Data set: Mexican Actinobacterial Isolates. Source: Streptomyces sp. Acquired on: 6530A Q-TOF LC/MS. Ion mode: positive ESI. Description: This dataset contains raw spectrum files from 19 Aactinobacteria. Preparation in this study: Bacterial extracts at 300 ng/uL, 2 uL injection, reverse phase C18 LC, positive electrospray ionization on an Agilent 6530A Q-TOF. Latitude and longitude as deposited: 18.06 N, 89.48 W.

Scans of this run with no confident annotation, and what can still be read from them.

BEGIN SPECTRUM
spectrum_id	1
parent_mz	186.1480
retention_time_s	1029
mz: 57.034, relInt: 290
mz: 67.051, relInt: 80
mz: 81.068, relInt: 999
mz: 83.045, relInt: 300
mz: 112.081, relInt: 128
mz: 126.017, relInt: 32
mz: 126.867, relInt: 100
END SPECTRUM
Tentative composition C10H20NO2+.
Peak assignments: 57.034 = C3H5O+ loss of C7H15NO; 81.068 = C6H9+ loss of C4H11NO2

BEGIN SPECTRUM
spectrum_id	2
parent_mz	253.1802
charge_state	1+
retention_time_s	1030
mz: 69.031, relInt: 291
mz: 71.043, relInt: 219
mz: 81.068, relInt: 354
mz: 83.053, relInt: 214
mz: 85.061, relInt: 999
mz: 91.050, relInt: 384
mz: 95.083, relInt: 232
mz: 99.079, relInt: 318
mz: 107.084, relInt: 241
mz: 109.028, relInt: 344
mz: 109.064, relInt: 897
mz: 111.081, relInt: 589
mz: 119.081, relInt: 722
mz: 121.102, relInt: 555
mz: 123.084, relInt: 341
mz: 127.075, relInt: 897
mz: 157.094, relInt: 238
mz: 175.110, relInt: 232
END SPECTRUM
C15H25O3+; most likely C15H24O3 as [M+H]+. No structure assigned.
Peak assignments: 81.068 = C6H9+ loss of C9H16O3; 99.079 = C6H11O+ loss of C9H14O2; 107.084 = C8H11+ loss of C7H14O3; 109.028 = C6H5O2+ loss of C9H20O; 109.064 = C7H9O+ loss of C8H16O2; 111.081 = C7H11O+ loss of C8H14O2; 121.102 = C9H13+ loss of C6H12O3; 127.075 = C7H11O2+ loss of C8H14O; 175.110 = C12H15O+ loss of C3H10O2

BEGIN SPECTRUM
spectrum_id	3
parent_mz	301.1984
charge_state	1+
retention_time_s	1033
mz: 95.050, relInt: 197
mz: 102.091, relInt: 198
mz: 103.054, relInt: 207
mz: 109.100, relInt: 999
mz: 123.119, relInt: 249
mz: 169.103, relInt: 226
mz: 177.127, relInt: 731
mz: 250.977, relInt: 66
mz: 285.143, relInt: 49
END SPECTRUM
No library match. Formula: undetermined.

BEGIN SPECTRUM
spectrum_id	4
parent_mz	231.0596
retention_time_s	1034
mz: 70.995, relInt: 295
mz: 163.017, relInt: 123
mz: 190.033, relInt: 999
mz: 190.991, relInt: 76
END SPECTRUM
Tentative composition C12H11N2OS+. Another ion of the same compound would help confirm this.
Peak assignments: 70.995 = C3H3S+ loss of C9H8N2O; 190.033 = C10H8NOS+ loss of C2H3N

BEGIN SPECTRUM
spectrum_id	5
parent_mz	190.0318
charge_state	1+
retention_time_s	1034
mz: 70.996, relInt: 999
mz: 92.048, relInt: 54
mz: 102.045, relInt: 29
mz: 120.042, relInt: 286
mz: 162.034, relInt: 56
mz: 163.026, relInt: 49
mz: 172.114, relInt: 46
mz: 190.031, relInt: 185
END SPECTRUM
Likely Aeruginol, OCc1csc(-c2ccccc2O)n1 (C10H9NO2S, [M+H-H2O]+).
Possible structures for C10H9NO2S [M+H-H2O]+ (probability): Aeruginol, OCc1csc(-c2ccccc2O)n1 0.79; not listed 0.21
Peak assignments: 70.996 = C3H3S+ loss of C7H5NO; 92.048 = C6H6N+ loss of C4H2OS; 190.031 = C10H8NOS+ precursor

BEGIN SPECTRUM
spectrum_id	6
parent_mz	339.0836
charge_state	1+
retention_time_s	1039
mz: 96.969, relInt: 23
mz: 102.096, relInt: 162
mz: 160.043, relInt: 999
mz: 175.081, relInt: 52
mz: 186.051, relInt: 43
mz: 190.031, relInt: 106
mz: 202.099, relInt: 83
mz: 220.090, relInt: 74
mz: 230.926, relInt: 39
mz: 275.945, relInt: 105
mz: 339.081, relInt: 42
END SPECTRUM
[M+H]+ of C15H18N2O3S2; probably Pyochelin Methyl Ester, COC(=O)C1CSC(C2CSC(c3ccccc3O)=N2)N1C or a near isomer.
Possible structures for C15H18N2O3S2 [M+H]+ (probability): Pyochelin Methyl Ester, COC(=O)C1CSC(C2CSC(c3ccccc3O)=N2)N1C 0.14; Thiazostatin B, CN1C(C2CSC(c3ccccc3O)=N2)SCC1(C)C(=O)O 0.14; not listed 0.72
Peak assignments: 160.043 = C6H10NO2S+ loss of C9H9NOS; 190.031 = C10H8NOS+ loss of C5H11NO2S; 339.081 = C15H19N2O3S2+ precursor

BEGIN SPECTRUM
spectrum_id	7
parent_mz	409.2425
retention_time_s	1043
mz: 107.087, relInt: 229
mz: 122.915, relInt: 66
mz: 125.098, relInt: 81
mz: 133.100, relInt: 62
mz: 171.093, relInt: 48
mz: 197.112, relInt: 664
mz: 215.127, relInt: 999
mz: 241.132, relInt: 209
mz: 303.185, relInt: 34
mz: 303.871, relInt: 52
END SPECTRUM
C19H37O9+; most likely C19H36O9 as [M+H]+. No structure assigned. This scan alone may not settle the call.
Possible structures for C19H36O9 [M+H]+ (probability): O=C(O)CCCCCCCC(=O)OCCOCCOCCOCCOCCO (in silico) 0.18; not listed 0.82
Peak assignments: 107.087 = C8H11+; 125.098 = C8H13O+; 133.100 = C10H13+; 215.127 = C11H19O4+ loss of C8H18O5

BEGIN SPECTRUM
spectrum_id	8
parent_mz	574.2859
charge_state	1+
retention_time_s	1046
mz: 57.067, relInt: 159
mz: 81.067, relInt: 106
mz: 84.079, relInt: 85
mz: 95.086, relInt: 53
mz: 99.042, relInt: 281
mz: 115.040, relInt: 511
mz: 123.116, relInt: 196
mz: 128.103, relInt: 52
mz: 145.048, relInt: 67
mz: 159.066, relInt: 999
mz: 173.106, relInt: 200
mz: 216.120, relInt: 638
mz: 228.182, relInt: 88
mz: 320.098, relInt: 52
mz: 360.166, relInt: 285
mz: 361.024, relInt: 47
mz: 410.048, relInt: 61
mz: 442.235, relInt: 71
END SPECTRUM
Tentative composition C27H44NO12+.
Peak assignments: 95.086 = C7H11+; 115.040 = C5H7O3+; 123.116 = C9H15+; 145.048 = C6H9O4+; 159.066 = C7H11O4+; 320.098 = C12H18NO9+; 360.166 = C16H26NO8+

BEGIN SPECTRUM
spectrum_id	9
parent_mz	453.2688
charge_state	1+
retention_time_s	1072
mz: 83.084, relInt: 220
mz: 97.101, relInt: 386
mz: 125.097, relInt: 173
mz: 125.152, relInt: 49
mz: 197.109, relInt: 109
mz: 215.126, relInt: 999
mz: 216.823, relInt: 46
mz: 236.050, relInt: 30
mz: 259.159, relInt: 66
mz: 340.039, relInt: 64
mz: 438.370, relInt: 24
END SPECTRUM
C21H41O10+; most likely C21H40O10 as [M+H]+. No structure assigned. This scan alone may not settle the call.
Possible structures for C21H40O10 [M+H]+ (probability): O=C(CCCCCCCC(=O)OCCOCCOCCO)OCCOCCOCCO (in silico) 0.06; O=C(CCCCCCCC(=O)OCCOCCOCCOCCO)OCCOCCO (in silico) 0.05; not listed 0.89
Peak assignments: 83.084 = C6H11+; 97.101 = C7H13+; 125.097 = C8H13O+; 215.126 = C11H19O4+

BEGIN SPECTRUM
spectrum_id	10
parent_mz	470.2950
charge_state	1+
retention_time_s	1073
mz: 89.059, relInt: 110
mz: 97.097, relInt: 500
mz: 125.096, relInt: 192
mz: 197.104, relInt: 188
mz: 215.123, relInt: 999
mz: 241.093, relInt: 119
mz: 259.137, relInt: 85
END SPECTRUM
Composition C21H44NO10+; not identified further. This scan alone may not settle the call. Some main peaks are unassigned, so the spectrum may be mixed.

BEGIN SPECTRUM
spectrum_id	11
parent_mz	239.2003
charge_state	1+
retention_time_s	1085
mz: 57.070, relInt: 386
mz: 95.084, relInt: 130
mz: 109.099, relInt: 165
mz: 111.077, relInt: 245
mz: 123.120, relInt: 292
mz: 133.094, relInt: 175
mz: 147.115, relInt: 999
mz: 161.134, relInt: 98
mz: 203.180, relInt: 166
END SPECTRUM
Tentative composition C15H27O2+. Some main peaks are unassigned, so the spectrum may be mixed.

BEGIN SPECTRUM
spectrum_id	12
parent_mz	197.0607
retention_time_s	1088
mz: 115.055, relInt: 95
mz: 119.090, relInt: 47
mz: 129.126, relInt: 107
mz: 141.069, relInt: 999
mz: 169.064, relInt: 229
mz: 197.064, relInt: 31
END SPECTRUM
C13H9O2+; most likely C13H8O2 as [M+H]+. No structure assigned.
Possible structures for C13H8O2 [M+H]+ (probability): Xanthone, O=c1c2ccccc2oc2ccccc12 0.43; not listed 0.57
Peak assignments: 115.055 = C9H7+ loss of C4H2O2; 141.069 = C11H9+ loss of C2O2; 169.064 = C12H9O+ loss of CO

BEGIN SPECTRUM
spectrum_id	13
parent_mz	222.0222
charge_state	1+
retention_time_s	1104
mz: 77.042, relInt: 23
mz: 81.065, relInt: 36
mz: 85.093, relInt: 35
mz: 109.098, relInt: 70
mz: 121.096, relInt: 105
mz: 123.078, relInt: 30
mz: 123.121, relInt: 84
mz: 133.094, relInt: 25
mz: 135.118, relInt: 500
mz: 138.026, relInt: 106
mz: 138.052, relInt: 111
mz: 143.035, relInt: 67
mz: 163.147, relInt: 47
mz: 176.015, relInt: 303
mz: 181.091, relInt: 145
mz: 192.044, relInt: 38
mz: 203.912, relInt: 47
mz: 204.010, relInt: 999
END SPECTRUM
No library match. Formula: undetermined. Mass differences fit H2O to 204.010, CH2O2 to 176.015.

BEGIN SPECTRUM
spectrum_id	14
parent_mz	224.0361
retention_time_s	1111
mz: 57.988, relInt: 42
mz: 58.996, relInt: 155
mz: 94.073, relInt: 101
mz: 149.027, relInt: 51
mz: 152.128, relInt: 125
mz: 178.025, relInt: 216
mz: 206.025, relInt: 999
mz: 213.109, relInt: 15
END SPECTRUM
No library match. Candidate ion formulas, none certain: C8H9F3NOS+ 0.82; C10H10NO3S+ 0.15. If right, neutral C8H8F3NOS, [M+H]+. Assuming C8H9F3NOS+: peaks explained: 206.025 C8H7F3NS+, 58.996 C2H3S+. Mass differences fit H2O to 206.025.

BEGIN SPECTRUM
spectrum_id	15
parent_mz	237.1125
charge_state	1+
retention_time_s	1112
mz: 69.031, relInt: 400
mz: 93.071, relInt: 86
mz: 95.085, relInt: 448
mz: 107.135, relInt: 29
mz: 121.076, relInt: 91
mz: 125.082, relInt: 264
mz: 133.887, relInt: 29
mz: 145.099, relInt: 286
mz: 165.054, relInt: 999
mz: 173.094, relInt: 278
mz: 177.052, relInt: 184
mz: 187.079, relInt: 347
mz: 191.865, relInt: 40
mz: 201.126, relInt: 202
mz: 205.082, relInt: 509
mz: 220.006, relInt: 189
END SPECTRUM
Tentative composition C13H17O4+. This scan alone may not settle the call.
Peak assignments: 93.071 = C7H9+ loss of C6H8O4; 95.085 = C7H11+ loss of C6H6O4; 145.099 = C11H13+ loss of C2H4O4; 165.054 = C9H9O3+ loss of C4H8O; 173.094 = C12H13O+ loss of CH2O2 + H2O; 177.052 = C10H9O3+ loss of C3H8O

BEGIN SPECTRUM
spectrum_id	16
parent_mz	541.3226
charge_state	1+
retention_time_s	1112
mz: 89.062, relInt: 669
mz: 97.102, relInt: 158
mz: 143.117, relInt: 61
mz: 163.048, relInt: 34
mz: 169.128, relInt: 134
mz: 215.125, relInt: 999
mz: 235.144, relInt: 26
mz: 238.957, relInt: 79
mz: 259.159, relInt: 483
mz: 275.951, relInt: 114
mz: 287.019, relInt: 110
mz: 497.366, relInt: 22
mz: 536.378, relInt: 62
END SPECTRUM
Composition C25H49O12+; not identified further. This scan alone may not settle the call. Some main peaks are unassigned, so the spectrum may be mixed.

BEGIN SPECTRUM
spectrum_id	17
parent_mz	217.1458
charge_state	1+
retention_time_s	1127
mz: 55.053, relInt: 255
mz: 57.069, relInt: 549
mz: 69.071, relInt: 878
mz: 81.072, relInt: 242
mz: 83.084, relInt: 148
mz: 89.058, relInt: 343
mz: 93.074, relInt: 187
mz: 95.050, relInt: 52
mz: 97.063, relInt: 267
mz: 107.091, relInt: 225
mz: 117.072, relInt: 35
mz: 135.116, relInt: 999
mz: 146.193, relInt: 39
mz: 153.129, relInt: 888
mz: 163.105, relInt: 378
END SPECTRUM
C11H21O4+; most likely C11H20O4 as [M+H]+. No structure assigned.
Possible structures for C11H20O4 [M+H]+ (probability): Undecanedioic acid, O=C(O)CCCCCCCCCC(=O)O 0.43; not listed 0.57
Peak assignments: 55.053 = C4H7+ loss of C7H14O4; 57.069 = C4H9+ loss of C7H12O4; 69.071 = C5H9+ loss of C6H12O4; 83.084 = C6H11+ loss of C5H10O4; 95.050 = C6H7O+ loss of C5H14O3; 97.063 = C6H9O+ loss of C5H12O3; 135.116 = C10H15+ loss of CH6O4; 153.129 = C10H17O+ loss of CH2O2 + H2O

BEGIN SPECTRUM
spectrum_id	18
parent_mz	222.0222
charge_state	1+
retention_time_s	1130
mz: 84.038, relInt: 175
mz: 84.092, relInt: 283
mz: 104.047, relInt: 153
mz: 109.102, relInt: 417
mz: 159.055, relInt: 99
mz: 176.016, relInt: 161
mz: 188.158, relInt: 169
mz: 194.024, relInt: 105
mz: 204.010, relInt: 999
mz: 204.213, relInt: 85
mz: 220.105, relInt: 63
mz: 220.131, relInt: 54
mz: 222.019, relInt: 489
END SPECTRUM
C10H8NO3S+; most likely C10H7NO3S as [M+H]+. No structure assigned.

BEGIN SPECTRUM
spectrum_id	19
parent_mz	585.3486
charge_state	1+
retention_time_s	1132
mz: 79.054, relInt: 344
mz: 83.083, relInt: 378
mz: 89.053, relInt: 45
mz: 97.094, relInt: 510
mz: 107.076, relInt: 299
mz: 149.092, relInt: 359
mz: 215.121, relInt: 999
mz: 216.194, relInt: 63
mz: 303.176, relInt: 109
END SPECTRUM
Composition C27H53O13+; not identified further. This scan alone may not settle the call. Some main peaks are unassigned, so the spectrum may be mixed.

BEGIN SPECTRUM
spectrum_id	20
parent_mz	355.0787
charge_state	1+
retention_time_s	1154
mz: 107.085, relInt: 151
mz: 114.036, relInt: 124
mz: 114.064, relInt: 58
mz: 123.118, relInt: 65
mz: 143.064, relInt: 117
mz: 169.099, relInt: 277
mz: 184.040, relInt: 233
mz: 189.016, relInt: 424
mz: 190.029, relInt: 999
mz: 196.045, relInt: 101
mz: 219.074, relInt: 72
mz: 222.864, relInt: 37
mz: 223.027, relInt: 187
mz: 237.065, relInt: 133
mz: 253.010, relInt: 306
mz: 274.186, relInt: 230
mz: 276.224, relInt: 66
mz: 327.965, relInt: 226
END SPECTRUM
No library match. Candidate ion formulas, none certain: C15H19N2O4S2+ 0.19. Low-mass fragments fit 123.118 C9H15+, 114.064 C4H8N3O+.

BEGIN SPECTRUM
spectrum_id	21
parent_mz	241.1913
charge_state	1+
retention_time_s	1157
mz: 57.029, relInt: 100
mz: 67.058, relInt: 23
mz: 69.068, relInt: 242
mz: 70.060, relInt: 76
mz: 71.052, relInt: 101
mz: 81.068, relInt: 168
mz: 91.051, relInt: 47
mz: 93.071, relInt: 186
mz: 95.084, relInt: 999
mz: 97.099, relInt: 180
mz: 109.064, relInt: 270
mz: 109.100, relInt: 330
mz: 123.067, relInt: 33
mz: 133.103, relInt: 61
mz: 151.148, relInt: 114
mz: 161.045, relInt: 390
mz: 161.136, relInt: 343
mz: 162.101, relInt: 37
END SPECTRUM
Tentative composition C13H25N2O2+.
Peak assignments: 91.051 = C2H7N2O2+ loss of C11H18; 93.071 = C7H9+ loss of C6H16N2O2; 95.084 = C7H11+ loss of C6H14N2O2; 109.064 = C7H9O+ loss of C6H16N2O; 109.100 = C8H13+ loss of C5H12N2O2; 133.103 = C10H13+ loss of C3H12N2O2; 151.148 = C11H19+ loss of C2H6N2O2

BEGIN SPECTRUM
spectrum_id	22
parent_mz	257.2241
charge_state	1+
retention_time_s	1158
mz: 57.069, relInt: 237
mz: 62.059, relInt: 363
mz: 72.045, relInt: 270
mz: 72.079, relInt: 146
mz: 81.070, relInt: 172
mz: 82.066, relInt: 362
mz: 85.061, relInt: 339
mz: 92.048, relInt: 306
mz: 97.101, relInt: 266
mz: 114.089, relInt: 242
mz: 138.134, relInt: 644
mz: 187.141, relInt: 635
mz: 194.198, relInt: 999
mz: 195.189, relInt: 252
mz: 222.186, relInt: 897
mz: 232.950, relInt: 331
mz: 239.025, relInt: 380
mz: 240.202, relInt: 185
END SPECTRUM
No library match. Formula: undetermined. Mass differences fit H2O + NH3 to 222.186. Low-mass fragments fit 97.101 C7H13+, 82.066 C5H8N+, 72.045 C3H6NO+, 62.059 C2H8NO+, 57.069 C4H9+.

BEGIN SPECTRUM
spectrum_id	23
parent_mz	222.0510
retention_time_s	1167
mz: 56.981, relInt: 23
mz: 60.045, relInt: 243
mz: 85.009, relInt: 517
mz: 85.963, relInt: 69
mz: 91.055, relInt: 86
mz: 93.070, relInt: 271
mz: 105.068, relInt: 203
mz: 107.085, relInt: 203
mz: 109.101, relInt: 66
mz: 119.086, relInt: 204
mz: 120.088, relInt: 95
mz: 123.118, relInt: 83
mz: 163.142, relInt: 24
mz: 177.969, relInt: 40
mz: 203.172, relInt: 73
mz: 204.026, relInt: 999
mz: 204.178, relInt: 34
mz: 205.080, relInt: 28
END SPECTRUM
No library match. Formula: undetermined. Low-mass fragments fit 60.045 C2H6NO+.

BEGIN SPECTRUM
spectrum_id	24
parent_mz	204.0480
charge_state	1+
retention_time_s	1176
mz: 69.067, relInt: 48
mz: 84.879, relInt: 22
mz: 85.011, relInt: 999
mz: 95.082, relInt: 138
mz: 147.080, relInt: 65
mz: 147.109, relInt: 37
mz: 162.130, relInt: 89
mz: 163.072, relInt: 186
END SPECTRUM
Tentative composition C11H10NOS+.
Peak assignments: 85.011 = C4H5S+ loss of C7H5NO

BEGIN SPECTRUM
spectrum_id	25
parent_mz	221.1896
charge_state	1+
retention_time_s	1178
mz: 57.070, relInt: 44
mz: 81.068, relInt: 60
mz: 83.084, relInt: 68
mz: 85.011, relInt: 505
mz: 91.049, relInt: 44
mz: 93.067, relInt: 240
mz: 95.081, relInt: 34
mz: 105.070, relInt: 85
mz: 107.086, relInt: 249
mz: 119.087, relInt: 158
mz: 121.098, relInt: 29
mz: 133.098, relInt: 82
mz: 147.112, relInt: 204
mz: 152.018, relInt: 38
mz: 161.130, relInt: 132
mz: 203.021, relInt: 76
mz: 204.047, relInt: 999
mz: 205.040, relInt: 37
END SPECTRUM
Tentative composition C15H25O+. Another ion of the same compound would help confirm this. Some main peaks are unassigned, so the spectrum may be mixed.
